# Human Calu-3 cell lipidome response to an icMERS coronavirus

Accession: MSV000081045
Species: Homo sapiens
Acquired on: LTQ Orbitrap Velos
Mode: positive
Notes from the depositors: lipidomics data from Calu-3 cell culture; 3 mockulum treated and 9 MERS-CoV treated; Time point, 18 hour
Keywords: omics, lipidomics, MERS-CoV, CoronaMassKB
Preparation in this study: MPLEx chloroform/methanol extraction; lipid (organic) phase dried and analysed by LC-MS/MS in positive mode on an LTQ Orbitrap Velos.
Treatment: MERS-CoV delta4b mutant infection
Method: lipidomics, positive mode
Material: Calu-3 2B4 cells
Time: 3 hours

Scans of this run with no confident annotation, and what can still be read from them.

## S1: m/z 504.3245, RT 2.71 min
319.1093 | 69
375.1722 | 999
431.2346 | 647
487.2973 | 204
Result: Tentative composition C29H47NO4P+. Confidence 0.59.
Peaks:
319.1093 C17H20O4P+ (loss of C12H27N)
375.1722 C21H28O4P+ (loss of C8H19N)
431.2346 C25H36O4P+ (loss of C4H11N)
487.2973 C29H44O4P+ (loss of NH3)
Chance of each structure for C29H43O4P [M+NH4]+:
CC(C)(C)c1cc2c(c(C(C)(C)C)c1)OP(=O)(O)Oc1c(cc(C(C)(C)C)cc1C(C)(C)C)C2: 0.47
other: 0.53

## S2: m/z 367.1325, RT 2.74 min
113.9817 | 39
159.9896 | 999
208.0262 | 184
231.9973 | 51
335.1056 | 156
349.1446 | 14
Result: The ion is C17H23N2O5S+. This scan alone may not settle the call. Some main peaks are unassigned, so the spectrum may be mixed.

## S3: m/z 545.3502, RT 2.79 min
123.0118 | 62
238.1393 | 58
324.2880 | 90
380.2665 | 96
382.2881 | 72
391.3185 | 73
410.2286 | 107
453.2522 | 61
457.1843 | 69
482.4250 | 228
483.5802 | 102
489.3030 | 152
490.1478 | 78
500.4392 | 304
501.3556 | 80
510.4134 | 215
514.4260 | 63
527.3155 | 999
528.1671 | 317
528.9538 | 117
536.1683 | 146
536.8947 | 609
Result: Tentative composition C31H50N2O4P+. This ion alone may not settle the call. Some main peaks are unassigned, so the spectrum may be mixed.

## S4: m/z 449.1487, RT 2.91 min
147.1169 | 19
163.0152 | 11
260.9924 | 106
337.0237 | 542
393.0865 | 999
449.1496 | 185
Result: Tentative composition C19H31O8P2+. This scan alone may not settle the call. Confidence 0.71.
Peaks:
260.9924 C5H11O8P2+ (loss of C14H20)
337.0237 C11H15O8P2+ (loss of C8H16)
393.0865 C15H23O8P2+ (loss of C4H8)
449.1496 C19H31O8P2+ precursor
Chance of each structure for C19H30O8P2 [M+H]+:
CC(C)(C)c1ccc(OP2(=O)OCC3(COP(=O)(O)OC3)CO2)c(C(C)(C)C)c1: 0.32
other: 0.68

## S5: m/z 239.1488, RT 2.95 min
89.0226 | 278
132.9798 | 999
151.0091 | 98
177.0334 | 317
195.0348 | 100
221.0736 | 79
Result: The ion is C10H23O6+. This scan alone may not settle the call. Some main peaks are unassigned, so the spectrum may be mixed.

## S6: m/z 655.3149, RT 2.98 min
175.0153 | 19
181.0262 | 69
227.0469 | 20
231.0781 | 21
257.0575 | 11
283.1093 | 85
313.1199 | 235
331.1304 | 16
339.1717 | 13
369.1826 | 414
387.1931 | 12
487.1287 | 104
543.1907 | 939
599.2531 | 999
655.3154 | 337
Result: Losses from the precursor: C4H8 to 599.2531. Ranked ion formulas (unconfirmed): C33H53O9P2+, score 0.27.

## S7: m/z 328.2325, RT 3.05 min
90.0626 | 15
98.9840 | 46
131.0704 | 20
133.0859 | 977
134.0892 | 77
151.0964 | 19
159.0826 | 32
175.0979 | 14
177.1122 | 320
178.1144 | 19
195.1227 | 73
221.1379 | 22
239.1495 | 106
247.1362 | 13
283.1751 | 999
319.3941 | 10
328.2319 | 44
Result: Ion C14H34NO7+, likely [M+NH4]+ of C14H30O7; structure open. Confidence 0.81.
Peaks:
133.0859 C6H13O3+ (loss of C8H21NO4)
177.1122 C8H17O4+ (loss of C6H17NO3)
195.1227 C8H19O5+ (loss of C6H15NO2)
239.1495 C10H23O6+ (loss of C4H11NO)
283.1751 C12H27O7+ (loss of C2H7N)
328.2319 C14H34NO7+ precursor
Chance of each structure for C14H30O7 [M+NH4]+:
CCOCCOCCOCCOCCOCCOCCO: 0.47
other: 0.53

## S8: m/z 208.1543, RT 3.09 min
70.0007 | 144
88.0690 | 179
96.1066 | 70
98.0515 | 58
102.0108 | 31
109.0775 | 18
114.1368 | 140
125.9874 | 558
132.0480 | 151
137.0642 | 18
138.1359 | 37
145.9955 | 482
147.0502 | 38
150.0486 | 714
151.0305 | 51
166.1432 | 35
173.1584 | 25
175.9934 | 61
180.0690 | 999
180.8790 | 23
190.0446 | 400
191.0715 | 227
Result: Tentative composition C9H22NO4+. This scan alone may not settle the call. Some main peaks are unassigned, so the spectrum may be mixed.

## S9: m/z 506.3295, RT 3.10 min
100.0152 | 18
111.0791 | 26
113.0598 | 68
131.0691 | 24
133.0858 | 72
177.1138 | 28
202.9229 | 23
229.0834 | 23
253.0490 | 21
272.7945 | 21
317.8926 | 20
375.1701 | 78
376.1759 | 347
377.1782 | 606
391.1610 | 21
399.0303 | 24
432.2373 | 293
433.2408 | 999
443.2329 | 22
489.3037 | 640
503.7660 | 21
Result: Losses from the precursor: NH3 to 489.3037. Low-mass fragments fit 133.0858 C6H13O3+, 113.0598 C6H9O2+. Ranked ion formulas (unconfirmed): C23H49NNaO9+, score 0.15.

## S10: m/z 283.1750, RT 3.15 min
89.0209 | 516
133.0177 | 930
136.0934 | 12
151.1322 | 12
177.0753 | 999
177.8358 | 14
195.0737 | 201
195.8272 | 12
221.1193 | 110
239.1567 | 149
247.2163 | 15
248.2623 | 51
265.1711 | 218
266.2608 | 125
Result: Tentative composition C12H27O7+. This scan alone may not settle the call. Some main peaks are unassigned, so the spectrum may be mixed.

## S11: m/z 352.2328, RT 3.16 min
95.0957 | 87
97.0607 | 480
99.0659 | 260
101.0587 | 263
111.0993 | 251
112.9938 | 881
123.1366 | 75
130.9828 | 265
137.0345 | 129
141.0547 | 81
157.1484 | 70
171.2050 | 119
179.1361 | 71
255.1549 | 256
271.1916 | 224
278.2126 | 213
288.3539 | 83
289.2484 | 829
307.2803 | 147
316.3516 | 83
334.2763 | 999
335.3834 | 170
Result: The ion is C16H34NO7+. This scan alone may not settle the call. Some main peaks are unassigned, so the spectrum may be mixed.

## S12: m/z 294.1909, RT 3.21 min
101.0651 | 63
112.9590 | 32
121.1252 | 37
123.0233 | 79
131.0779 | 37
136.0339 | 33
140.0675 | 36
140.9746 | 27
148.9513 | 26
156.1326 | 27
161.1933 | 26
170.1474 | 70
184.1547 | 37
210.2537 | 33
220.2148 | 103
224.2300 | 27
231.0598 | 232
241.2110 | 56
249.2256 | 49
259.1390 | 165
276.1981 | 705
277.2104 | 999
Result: Tentative composition C13H28NO6+. This scan alone may not settle the call. Some main peaks are unassigned, so the spectrum may be mixed.

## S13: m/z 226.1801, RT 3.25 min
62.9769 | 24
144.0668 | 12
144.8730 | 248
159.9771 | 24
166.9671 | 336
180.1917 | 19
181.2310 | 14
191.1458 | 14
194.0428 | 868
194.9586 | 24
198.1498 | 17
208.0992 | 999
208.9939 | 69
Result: Tentative composition C13H24NO2+. This scan alone may not settle the call. Some main peaks are unassigned, so the spectrum may be mixed.

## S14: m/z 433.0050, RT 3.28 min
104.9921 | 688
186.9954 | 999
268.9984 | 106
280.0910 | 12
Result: Reads as salt cluster ion (C10H15O10Na6+). Confidence 0.87.

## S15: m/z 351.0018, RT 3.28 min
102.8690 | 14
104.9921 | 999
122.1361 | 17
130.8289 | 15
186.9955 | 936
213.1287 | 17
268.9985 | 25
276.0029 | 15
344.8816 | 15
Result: Reads as salt cluster ion (C8H12O8Na5+). Confidence 0.97.
